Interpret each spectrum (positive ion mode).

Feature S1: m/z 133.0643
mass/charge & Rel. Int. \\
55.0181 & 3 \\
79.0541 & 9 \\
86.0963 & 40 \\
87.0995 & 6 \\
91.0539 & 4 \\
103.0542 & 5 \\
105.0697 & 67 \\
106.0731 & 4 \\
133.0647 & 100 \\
Neutral losses: CO to 105.0697. Fragments with one fitting formula: 105.0697 C8H9+, 103.0542 C8H7+, 91.0539 C7H7+, 86.0963 C5H12N+, 79.0541 C6H7+. Possible markers: 86.0963 (leucine or isoleucine immonium). Formula: undetermined. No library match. RT = 2.6 min

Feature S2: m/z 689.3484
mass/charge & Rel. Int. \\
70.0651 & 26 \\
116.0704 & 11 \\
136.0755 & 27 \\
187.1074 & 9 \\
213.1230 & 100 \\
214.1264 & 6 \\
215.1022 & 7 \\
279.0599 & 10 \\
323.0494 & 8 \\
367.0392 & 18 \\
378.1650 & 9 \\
Fragments with one fitting formula: 136.0755 C8H10NO+, 116.0704 C5H10NO2+, 70.0651 C4H8N+. Possible markers: 136.0755 (tyrosine immonium), 70.0651 (proline immonium). Formula: undetermined. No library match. RT = 2.9 min

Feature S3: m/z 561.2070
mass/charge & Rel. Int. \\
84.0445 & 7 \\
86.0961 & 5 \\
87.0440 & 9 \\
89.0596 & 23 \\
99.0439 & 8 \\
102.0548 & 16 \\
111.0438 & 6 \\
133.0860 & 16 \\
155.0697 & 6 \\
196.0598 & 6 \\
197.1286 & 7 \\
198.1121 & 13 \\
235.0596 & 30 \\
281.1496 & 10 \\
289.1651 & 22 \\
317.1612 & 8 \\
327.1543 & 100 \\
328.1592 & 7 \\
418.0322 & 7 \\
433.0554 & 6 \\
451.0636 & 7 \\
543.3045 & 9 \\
Fragments with one fitting formula: 155.0697 C8H11O3+, 133.0860 C6H13O3+, 111.0438 C6H7O2+, 102.0548 C4H8NO2+, 99.0439 C5H7O2+, 89.0596 C4H9O2+, 87.0440 C4H7O2+, 86.0961 C5H12N+, 84.0445 C4H6NO+. Possible markers: 133.0860 (polyethylene glycol unit), 89.0596 (polyethylene glycol unit). Formula candidates: C27H33N2O11+ 0.30. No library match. RT = 3.1 min

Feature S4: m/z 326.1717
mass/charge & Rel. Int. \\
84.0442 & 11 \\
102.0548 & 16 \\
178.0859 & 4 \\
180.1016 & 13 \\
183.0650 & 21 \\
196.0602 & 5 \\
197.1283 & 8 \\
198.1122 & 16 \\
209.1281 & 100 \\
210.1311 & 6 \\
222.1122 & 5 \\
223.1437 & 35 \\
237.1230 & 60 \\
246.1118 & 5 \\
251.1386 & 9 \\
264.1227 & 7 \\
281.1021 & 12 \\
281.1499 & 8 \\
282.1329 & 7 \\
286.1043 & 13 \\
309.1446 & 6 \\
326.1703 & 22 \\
Fragments with one fitting formula: 102.0548 C4H8NO2+, 84.0442 C4H6NO+. Formula: undetermined. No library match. RT = 3.2 min

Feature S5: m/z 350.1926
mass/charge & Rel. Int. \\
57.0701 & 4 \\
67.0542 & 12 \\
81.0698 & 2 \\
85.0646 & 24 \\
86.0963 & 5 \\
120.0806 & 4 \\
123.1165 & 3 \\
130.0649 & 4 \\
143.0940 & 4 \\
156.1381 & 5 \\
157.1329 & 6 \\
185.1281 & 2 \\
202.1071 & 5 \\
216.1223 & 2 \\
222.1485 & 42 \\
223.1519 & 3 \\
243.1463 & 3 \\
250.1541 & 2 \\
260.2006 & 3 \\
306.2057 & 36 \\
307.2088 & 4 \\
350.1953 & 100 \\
Fragments with one fitting formula: 157.1329 C8H17N2O+, 156.1381 C9H18NO+, 130.0649 C9H8N+, 123.1165 C9H15+, 120.0806 C8H10N+, 86.0963 C5H12N+, 85.0646 C5H9O+, 67.0542 C5H7+, 57.0701 C4H9+. Formula: undetermined. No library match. RT = 3.2 min

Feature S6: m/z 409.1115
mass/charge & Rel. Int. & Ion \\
69.0322 & 18 &  \\
85.0270 & 29 &  \\
87.0063 & 9 &  \\
97.0270 & 31 &  \\
115.0388 & 33 & C5H7O3+ \\
191.0700 & 80 & C11H11O3+ \\
192.0736 & 5 &  \\
196.0602 & 6 &  \\
201.0390 & 100 & C8H9O6+ \\
202.0425 & 5 &  \\
209.1283 & 6 &  \\
219.0495 & 47 & C8H11O7+ \\
237.1231 & 6 &  \\
391.1407 & 5 &  \\
Best ion formula, uncertain: C19H21O10+. This scan alone may not settle the call. Estimated probability 0.72. RT = 3.2 min

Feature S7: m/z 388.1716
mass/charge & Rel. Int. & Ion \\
70.0651 & 2 & C4H8N+ \\
81.0696 & 2 & C6H9+ \\
84.0806 & 2 & C5H10N+ \\
86.0964 & 3 & C5H12N+ \\
102.0912 & 3 & C5H12NO+ \\
123.1165 & 4 & C9H15+ \\
128.1067 & 3 & C7H14NO+ \\
143.0941 & 2 &  \\
156.1020 & 2 & C8H14NO2+ \\
163.0238 & 20 & C5H7O6+ \\
176.1181 & 4 &  \\
202.1072 & 4 & C9H16NO4+ \\
210.0370 & 4 & C7H9NNaO5+ \\
218.0781 & 2 & C10H13NNaO3+ \\
303.1312 & 5 &  \\
308.0969 & 5 &  \\
344.1461 & 7 & C17H23NNaO5+ \\
345.1414 & 7 &  \\
346.1452 & 2 &  \\
370.1664 & 2 &  \\
371.1519 & 2 &  \\
388.1735 & 100 & precursor \\
Best ion formula, uncertain: C19H27NNaO6+. This ion alone may not settle the call. Estimated probability 0.69. RT = 3.2 min

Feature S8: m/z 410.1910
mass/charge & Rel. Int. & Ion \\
70.0651 & 19 & C4H8N+ \\
86.0963 & 39 & C5H12N+ \\
116.0704 & 60 & C5H10NO2+ \\
120.0806 & 71 & C8H10N+ \\
123.0438 & 12 & C7H7O2+ \\
136.0756 & 21 & C8H10NO+ \\
137.0789 & 11 &  \\
151.0727 & 13 &  \\
154.0497 & 19 & C7H8NO3+ \\
184.0960 & 10 & C9H14NO3+ \\
196.0601 & 24 & C9H10NO4+ \\
205.1338 & 15 & C12H17N2O+ \\
206.0544 & 10 &  \\
221.1292 & 57 &  \\
232.0934 & 11 &  \\
249.1236 & 29 & C13H17N2O3+ \\
250.1628 & 13 &  \\
267.1317 & 100 &  \\
295.1278 & 100 & C14H19N2O5+ \\
296.1313 & 10 &  \\
391.1439 & 39 &  \\
391.2080 & 24 &  \\
Best ion formula, uncertain: C19H28N3O7+. Estimated probability 0.63. RT = 3.3 min

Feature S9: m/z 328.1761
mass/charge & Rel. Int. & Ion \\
81.0698 & 46 & C6H9+ \\
96.0442 & 69 &  \\
107.0854 & 46 & C8H11+ \\
123.0438 & 54 & C7H7O2+ \\
145.1010 & 58 & C11H13+ \\
154.0860 & 87 & C8H12NO2+ \\
170.1536 & 82 & C10H20NO+ \\
187.1478 & 52 & C14H19+ \\
211.1117 & 33 & C15H15O+ \\
225.1274 & 56 &  \\
226.1344 & 34 &  \\
243.1374 & 35 &  \\
246.1487 & 47 & C15H20NO2+ \\
248.1641 & 47 & C15H22NO2+ \\
251.1429 & 33 &  \\
253.1221 & 74 &  \\
261.0398 & 34 &  \\
264.1591 & 39 & C15H22NO3+ \\
271.1325 & 100 &  \\
274.1435 & 55 & C16H20NO3+ \\
292.1536 & 64 & C16H22NO4+ \\
311.1634 & 55 &  \\
Best ion formula, uncertain: C16H26NO6+. This scan alone may not settle the call. Estimated probability 0.73. RT = 3.6 min

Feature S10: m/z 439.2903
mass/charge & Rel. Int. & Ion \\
84.0806 & 9 & C5H10N+ \\
86.0962 & 7 & C5H12N+ \\
220.1692 & 16 & C14H22NO+ \\
263.1763 & 5 &  \\
265.1905 & 100 & C15H25N2O2+ \\
266.1933 & 11 &  \\
284.1964 & 9 & C14H26N3O3+ \\
293.1855 & 7 & C16H25N2O3+ \\
299.0694 & 46 &  \\
300.0728 & 15 &  \\
301.0757 & 24 &  \\
316.0718 & 5 &  \\
317.0773 & 6 &  \\
319.1872 & 7 &  \\
326.2066 & 14 & C16H28N3O4+ \\
403.2084 & 8 &  \\
421.2215 & 9 &  \\
439.2905 & 84 & precursor \\
Best ion formula, uncertain: C22H39N4O5+. Estimated probability 0.58. RT = 3.6 min

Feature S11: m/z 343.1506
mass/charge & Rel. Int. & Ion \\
81.0698 & 3 & C6H9+ \\
83.0490 & 5 & C5H7O+ \\
85.0283 & 3 & C4H5O2+ \\
95.0490 & 3 & C6H7O+ \\
95.0853 & 2 & C7H11+ \\
123.0438 & 3 & C7H7O2+ \\
141.0544 & 3 & C7H9O3+ \\
143.0853 & 3 & C11H11+ \\
145.1009 & 1 & C11H13+ \\
157.1009 & 2 & C12H13+ \\
163.0362 & 16 & C7H8NaO3+ \\
185.0958 & 2 & C13H13O+ \\
185.1321 & 5 & C14H17+ \\
203.1041 & 37 & C11H16NaO2+ \\
204.1074 & 7 &  \\
221.1164 & 6 & C13H17O3+ \\
307.1675 & 2 &  \\
325.1787 & 6 &  \\
326.1816 & 2 &  \\
343.1504 & 100 & precursor \\
C18H24NaO5+; most likely C18H24O5 as [M+Na]+. No structure assigned. Estimated probability 0.76. RT = 3.9 min

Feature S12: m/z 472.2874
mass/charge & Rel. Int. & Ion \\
81.0698 & 17 & C6H9+ \\
84.0806 & 12 & C5H10N+ \\
95.0854 & 6 & C7H11+ \\
97.0647 & 5 & C6H9O+ \\
99.0440 & 5 & C5H7O2+ \\
101.0232 & 19 & C4H5O3+ \\
102.0912 & 12 & C5H12NO+ \\
111.0803 & 5 & C7H11O+ \\
115.0388 & 10 & C5H7O3+ \\
123.1166 & 49 & C9H15+ \\
145.0494 & 6 & C6H9O4+ \\
159.0650 & 21 & C7H11O4+ \\
176.0914 & 4 & C7H14NO4+ \\
201.1116 & 11 & C10H17O4+ \\
216.1227 & 100 & C10H18NO4+ \\
217.1257 & 7 &  \\
242.1390 & 4 & C12H20NO4+ \\
258.1696 & 89 & C13H24NO4+ \\
259.1727 & 6 &  \\
472.2895 & 69 & precursor \\
Best ion formula, uncertain: C24H42NO8+. This scan alone may not settle the call. Estimated probability 0.69. RT = 4.5 min

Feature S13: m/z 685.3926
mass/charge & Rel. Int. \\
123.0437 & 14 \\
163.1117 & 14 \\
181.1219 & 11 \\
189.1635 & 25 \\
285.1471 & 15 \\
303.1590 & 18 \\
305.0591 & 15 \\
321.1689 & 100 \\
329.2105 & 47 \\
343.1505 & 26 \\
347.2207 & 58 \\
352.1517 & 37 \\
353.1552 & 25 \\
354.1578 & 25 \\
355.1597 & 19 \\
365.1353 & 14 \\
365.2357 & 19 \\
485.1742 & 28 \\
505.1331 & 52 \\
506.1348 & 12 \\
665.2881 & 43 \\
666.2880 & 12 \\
Fragments with one fitting formula: 163.1117 C11H15O+, 123.0437 C7H7O2+. Formula: undetermined. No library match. RT = 4.5 min

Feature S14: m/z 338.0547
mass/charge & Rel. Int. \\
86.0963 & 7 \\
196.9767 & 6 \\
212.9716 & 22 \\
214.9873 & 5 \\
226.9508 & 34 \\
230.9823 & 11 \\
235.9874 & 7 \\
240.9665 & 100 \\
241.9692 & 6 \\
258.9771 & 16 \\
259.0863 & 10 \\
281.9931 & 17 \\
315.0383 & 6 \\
Likely inorganic or metal-containing ion. Estimated probability 0.80. RT = 4.8 min

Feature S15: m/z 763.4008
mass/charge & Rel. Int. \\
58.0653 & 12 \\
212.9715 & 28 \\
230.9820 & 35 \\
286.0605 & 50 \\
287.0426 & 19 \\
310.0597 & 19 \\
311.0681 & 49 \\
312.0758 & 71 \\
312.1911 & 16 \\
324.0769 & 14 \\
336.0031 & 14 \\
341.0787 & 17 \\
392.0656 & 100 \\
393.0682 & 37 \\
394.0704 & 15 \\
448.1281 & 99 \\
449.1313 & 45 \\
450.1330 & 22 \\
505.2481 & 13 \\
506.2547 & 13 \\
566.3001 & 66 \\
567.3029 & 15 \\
Fragments with one fitting formula: 58.0653 C3H8N+. Formula: undetermined. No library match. RT = 5.6 min

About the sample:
Species: Alternaria
Acquired on: Q Exactive
Study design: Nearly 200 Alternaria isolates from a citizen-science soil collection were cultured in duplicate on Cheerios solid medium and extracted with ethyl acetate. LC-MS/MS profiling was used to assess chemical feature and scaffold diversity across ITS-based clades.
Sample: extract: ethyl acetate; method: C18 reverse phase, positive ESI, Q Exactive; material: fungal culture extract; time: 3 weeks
Data set: Chemical and Genetic Fungal Diversity
Accession: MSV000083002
